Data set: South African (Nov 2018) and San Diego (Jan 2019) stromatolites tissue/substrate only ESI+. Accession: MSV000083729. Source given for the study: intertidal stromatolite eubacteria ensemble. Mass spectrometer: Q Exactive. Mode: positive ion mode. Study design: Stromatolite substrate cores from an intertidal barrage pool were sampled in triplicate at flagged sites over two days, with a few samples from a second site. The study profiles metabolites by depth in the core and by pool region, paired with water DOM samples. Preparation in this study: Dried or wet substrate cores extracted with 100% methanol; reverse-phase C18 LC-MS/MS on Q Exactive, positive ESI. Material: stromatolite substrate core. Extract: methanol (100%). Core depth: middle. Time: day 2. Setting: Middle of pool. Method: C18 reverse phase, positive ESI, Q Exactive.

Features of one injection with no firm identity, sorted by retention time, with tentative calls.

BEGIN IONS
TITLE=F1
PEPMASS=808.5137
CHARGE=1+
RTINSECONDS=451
120.0807 100 C8H10N+
188.1431 50 C13H18N+
184.0732 47 C5H15NO4P+
735.4670 37
305.1859 34
201.0733 21
373.2484 17 C20H38O4P+
86.0965 17 C5H12N+
403.2957 16 C22H44O4P+
288.1577 13 C10H27NO6P+
401.2441 13 C21H38O5P+
588.3984 12
256.2279 11 C15H30NO2+
234.1487 9 C14H20NO2+
220.0968 8 C12H14NO3+
333.1811 8 C16H30O5P+
386.2678 6
216.1382 6 C14H18NO+
105.0697 6 C8H9+
589.3981 6
767.4830 5 C42H72O10P+ (loss of C2H3N)
238.2163 5 C15H28NO+
471.3592 5 C27H52O4P+
616.3917 4
431.2885 4
499.3522 4
132.0805 3
158.1174 2
763.4609 2
414.7232 2
358.7353 2
173.8255 2
452.2605 2
354.2835 2
166.0858 2
END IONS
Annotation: A weak lead: PS 38:6, C44H74NO10P, [M+H]+. This scan alone may not settle the call. (p = 0.65)

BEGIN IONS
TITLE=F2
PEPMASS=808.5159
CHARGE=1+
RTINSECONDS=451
120.0808 100 C8H10N+
188.1434 52 C13H18N+
184.0734 39 C5H15NO4P+
735.4681 35
305.1858 32
201.0733 23
86.0965 22 C5H12N+
403.2963 16 C22H44O4P+
373.2496 15 C20H38O4P+
401.2442 12 C21H38O5P+
256.2271 9 C15H30NO2+
288.1595 8 C17H22NO3+
588.3998 7
767.4882 7 C42H72O10P+ (loss of C2H3N)
216.1387 6 C14H18NO+
234.1489 6 C14H20NO2+
763.4596 6
499.3539 6 C28H52O5P+
589.4028 6 C35H58O5P+
220.0970 5 C12H14NO3+
105.0703 4 C8H9+
471.3581 4 C27H52O4P+
158.1176 4 C8H16NO2+
238.2163 4
333.1817 4
386.2708 3
125.0003 3
532.5353 2
291.2269 2
220.0343 2
91.0541 2
END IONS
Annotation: A weak lead: PS 38:6, C44H74NO10P, [M+H]+. This scan alone may not settle the call. (p = 0.65)

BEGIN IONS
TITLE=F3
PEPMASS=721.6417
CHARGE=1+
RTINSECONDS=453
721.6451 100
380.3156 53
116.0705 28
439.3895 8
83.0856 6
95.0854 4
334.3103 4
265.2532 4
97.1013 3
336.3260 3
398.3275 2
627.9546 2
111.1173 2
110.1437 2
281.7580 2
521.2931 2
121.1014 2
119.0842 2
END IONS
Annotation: Formula candidates: C44H85N2O5+ (score 0.09, explains 82%). By mass alone: 116.0705 C5H10NO2+, 97.1013 C7H13+, 95.0854 C7H11+, 83.0856 C6H11+.

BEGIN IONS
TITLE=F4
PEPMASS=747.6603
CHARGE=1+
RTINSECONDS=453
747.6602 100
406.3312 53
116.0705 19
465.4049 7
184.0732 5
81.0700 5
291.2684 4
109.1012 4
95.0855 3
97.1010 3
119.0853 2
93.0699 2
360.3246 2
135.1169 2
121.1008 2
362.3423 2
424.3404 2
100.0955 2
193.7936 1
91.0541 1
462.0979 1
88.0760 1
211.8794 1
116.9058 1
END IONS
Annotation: Formula candidates: C46H87N2O5+ (score 0.39, explains 91%). By mass alone: 116.0705 C5H10NO2+, 109.1012 C8H13+, 97.1010 C7H13+, 95.0855 C7H11+, 81.0700 C6H9+.

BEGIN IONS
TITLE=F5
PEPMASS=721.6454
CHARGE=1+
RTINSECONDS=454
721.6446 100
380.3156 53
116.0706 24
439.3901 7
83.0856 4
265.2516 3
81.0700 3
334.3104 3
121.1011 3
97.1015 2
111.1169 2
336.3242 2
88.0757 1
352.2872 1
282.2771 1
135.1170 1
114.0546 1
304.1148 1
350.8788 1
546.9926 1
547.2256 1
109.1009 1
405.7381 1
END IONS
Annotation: Formula candidates: C44H85N2O5+ (score 0.54, explains 82%). Under C44H85N2O5+: peaks explained: 439.3901 C26H51N2O3+, 380.3156 C23H42NO3+, 334.3104 C22H40NO+, 265.2516 C18H33O+, 121.1011 C9H13+, 116.0706 C5H10NO2+, 83.0856 C6H11+, 81.0700 C6H9+.

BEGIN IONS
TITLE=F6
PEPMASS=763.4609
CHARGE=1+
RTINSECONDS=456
120.0807 100 C8H10N+
188.1432 54 C13H18N+
735.4677 27 C42H63N4O7+ (loss of CO)
305.1874 21 C20H23N3+•
86.0962 17 C5H12N+
403.2957 15 C24H39N2O3+
184.0734 15
288.1596 10 C17H22NO3+
373.2501 9
574.4910 9
401.2436 8 C23H33N2O4+
234.1494 7 C14H20NO2+
256.2281 7
105.0700 6 C8H9+
499.3533 6 C30H47N2O4+
588.3970 5
220.0967 5 C12H14NO3+
130.0650 4 C9H8N+
539.4818 4
386.2711 4
519.9814 4
238.2155 4
422.2981 3
END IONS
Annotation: Likely formula C43H62N4O8 ([M+H]+, ion C43H63N4O8+). (p = 0.83)

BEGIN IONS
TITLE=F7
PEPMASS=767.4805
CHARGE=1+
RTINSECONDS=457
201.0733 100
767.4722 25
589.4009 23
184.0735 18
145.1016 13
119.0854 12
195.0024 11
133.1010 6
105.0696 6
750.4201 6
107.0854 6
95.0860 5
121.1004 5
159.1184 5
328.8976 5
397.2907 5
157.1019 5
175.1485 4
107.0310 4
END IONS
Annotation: By mass alone: 145.1016 C11H13+, 133.1010 C10H13+, 121.1004 C9H13+, 119.0854 C9H11+, 107.0854 C8H11+, 105.0696 C8H9+, 95.0860 C7H11+.

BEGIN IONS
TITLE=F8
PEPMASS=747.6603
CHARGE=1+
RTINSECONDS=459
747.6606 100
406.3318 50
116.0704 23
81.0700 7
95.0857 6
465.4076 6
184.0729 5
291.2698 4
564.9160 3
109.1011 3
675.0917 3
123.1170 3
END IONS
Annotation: Formula candidates: C46H87N2O5+ (score 0.78, explains 75%). Under C46H87N2O5+: assigned ions: 406.3318 C25H44NO3+, 123.1170 C9H15+, 116.0704 C5H10NO2+, 109.1011 C8H13+, 95.0857 C7H11+, 81.0700 C6H9+.

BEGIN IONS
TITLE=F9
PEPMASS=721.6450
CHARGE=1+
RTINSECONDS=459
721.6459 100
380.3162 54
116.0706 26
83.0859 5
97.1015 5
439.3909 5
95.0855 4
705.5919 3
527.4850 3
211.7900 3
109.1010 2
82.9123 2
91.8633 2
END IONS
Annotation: Formula candidates: C44H85N2O5+ (score 0.68, explains 73%). Under C44H85N2O5+: fragments: 439.3909 C26H51N2O3+, 380.3162 C23H42NO3+, 116.0706 C5H10NO2+, 109.1010 C8H13+, 97.1015 C7H13+, 95.0855 C7H11+, 83.0859 C6H11+.

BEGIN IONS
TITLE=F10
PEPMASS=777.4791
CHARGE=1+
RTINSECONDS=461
120.0808 100 C8H10N+
188.1433 53 C13H18N+
319.2017 26 C18H27N2O3+
749.4834 18 C43H65N4O7+ (loss of CO)
403.2957 15 C24H39N2O3+
86.0966 13 C5H12N+
105.0700 11 C8H9+
234.1488 9 C14H20NO2+
302.1752 7 C18H24NO3+
415.2593 7 C24H35N2O4+
387.2648 7 C23H35N2O3+
499.3555 5
386.2667 5
234.1126 5 C13H16NO3+
216.1388 4 C14H18NO+
471.3609 4
256.2275 4
132.0809 4
347.1967 4
602.4204 3
517.3270 3
318.2072 3
172.1332 3
274.1812 2
END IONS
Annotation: Likely formula C44H64N4O8 ([M+H]+, ion C44H65N4O8+). (p = 0.81)

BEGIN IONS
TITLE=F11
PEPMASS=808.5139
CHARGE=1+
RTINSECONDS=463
120.0808 100 C8H10N+
184.0733 76 C5H15NO4P+
188.1432 51 C13H18N+
319.2019 31 C16H32O4P+
749.4843 29
86.0966 22 C5H12N+
403.2959 18 C22H44O4P+
387.2639 15
256.2272 10 C15H30NO2+
415.2609 9 C22H40O5P+
602.4154 8
234.1496 8 C14H20NO2+
302.1738 7
386.2707 6
499.3524 5 C28H52O5P+
172.1328 5 C9H18NO2+
471.3593 5 C27H52O4P+
630.4122 5 C33H61NO8P+
234.1120 5 C13H16NO3+
105.0699 5 C8H9+
124.9998 4
777.4779 4
347.1960 4
216.1375 3
146.9815 3
148.0759 2
132.0806 2
130.0652 2
238.2167 2
END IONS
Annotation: A weak lead: PS 38:6, C44H74NO10P, [M+H]+. This scan alone may not settle the call. (p = 0.56)

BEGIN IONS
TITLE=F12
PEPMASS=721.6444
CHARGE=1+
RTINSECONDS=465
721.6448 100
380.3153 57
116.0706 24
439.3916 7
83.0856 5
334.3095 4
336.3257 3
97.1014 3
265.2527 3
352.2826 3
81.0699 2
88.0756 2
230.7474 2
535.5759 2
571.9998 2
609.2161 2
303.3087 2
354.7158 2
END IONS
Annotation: Formula candidates: C44H85N2O5+ (score 0.77, explains 66%). Under C44H85N2O5+: main product ions: 380.3153 C23H42NO3+, 336.3257 C22H42NO+, 334.3095 C22H40NO+, 265.2527 C18H33O+, 116.0706 C5H10NO2+, 97.1014 C7H13+, 83.0856 C6H11+.

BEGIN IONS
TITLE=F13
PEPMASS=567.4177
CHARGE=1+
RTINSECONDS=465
119.0854 100 C9H11+
145.1011 67 C11H13+
133.1010 50 C10H13+
93.0697 40 C7H9+
107.0853 38 C8H11+
157.1016 33 C12H13+
105.0700 32 C8H9+
159.1165 29 C12H15+
135.1167 28 C10H15+
209.1320 28 C16H17+
95.0855 28 C7H11+
175.1477 24 C13H19+
121.1009 24 C9H13+
131.0855 23 C10H11+
143.0855 22 C11H11+
169.1011 22 C13H13+
81.0700 20 C6H9+
171.1169 20 C13H15+
173.1327 19 C13H17+
183.1170 18 C14H15+
185.1321 18 C14H17+
109.1013 18 C8H13+
201.1631 17 C15H21+
197.1311 16
211.1476 16 C16H19+
91.0544 15 C7H7+
147.1166 15 C11H15+
195.1171 13 C15H15+
235.1473 12 C18H19+
199.1482 11 C15H19+
156.0933 9
182.1090 8
430.2558 8
320.7133 8
535.3452 8
79.0545 7 C6H7+
END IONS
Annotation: Likely formula C40H54O2 ([M+H]+, ion C40H55O2+). Likely class: Prenol lipids. (p = 0.83).
Chance of each structure for C40H54O2 [M+H]+: Diatoxanthin, CC(C#CC1=C(C)CC(O)CC1(C)C)=CC=CC(C)=CC=CC=C(C)C=CC=C(C)C=CC1=C(C)CC(O)CC1(C)C 0.11 | not listed 0.89

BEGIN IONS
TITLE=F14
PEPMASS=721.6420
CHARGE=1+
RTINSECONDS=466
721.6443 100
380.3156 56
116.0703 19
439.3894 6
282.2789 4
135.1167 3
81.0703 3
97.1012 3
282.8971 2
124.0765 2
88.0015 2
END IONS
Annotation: Formula candidates: C44H85N2O5+ (score 0.11, explains 83%). By mass alone: 135.1167 C10H15+, 116.0703 C5H10NO2+.

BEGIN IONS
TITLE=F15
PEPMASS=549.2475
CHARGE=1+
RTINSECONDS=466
549.2493 100 C33H33N4O4+ (precursor)
503.2435 29 C32H31N4O2+ (loss of CH2O2)
477.2637 25 C31H33N4O+ (loss of C2O3)
521.2523 20 C32H33N4O3+ (loss of CO)
476.2221 11 C32H30NO3+ (loss of CH3N3O)
505.2603 10 C32H33N4O2+ (loss of CO2)
531.2401 5 C33H31N4O3+ (loss of H2O)
448.2242 5
461.1949 4 C29H25N4O2+ (loss of C4H8O2)
97.0286 3 C5H5O2+
333.0733 3 C18H11N3O4+•
206.2292 3
END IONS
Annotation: Best ion formula, uncertain: C33H33N4O4+. (p = 0.58).
Chance of each structure for C33H32N4O4 [M+H]+: C=Cc1c(C)c2cc3nc4c5c6[nH]c(cc7nc(cc1[nH]2)C(C)=C7CC)c(C)c6C(=O)OC5(O)C(=O)CCC4C3C 0.09 | C=CC1=C(C)c2cc3[nH]c(c4c5[nH]c(cc6nc(cc1n2)C(C)=C6CC)c(C)c5C(=O)OC4=O)C(CCC=O)C3C (in silico) 0.05 | not listed 0.86

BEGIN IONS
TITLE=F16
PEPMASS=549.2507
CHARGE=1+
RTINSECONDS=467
549.2481 100 C33H33N4O4+ (precursor)
477.2658 22 C31H33N4O+ (loss of C2O3)
503.2425 21 C32H31N4O2+ (loss of CH2O2)
521.2505 18
505.2606 15 C32H33N4O2+ (loss of CO2)
476.2188 10 C30H28N4O2+•
178.9904 4
172.1407 4
END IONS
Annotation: Best ion formula, uncertain: C33H33N4O4+. (p = 0.58).
Chance of each structure for C33H32N4O4 [M+H]+: C=Cc1c(C)c2cc3nc4c5c6[nH]c(cc7nc(cc1[nH]2)C(C)=C7CC)c(C)c6C(=O)OC5(O)C(=O)CCC4C3C 0.09 | C=CC1=C(C)c2cc3[nH]c(c4c5[nH]c(cc6nc(cc1n2)C(C)=C6CC)c(C)c5C(=O)OC4=O)C(CCC=O)C3C (in silico) 0.05 | not listed 0.86
